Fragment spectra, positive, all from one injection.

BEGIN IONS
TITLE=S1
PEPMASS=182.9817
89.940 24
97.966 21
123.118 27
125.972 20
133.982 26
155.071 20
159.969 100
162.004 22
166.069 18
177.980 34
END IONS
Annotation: Likely inorganic or metal-containing ion. This scan alone may not settle the call. Estimated probability 0.61. RT 0.9 min.

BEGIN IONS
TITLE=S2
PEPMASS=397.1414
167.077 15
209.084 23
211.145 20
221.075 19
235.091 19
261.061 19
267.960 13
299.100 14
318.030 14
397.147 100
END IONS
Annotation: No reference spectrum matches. No formula scored well. Neutral losses: C6H10O5 to 235.091. RT 2.3 min.

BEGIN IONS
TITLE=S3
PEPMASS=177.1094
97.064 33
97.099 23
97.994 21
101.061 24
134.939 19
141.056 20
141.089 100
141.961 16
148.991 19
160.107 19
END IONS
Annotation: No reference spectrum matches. No formula scored well. Neutral losses: 2 H2O to 141.089. RT 1.1 min.

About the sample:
MS platform: maXis
This injection: method: reverse phase C18, positive ESI, Maxis Impact II; run type: blank
Study: Lululemon clothes study
MassIVE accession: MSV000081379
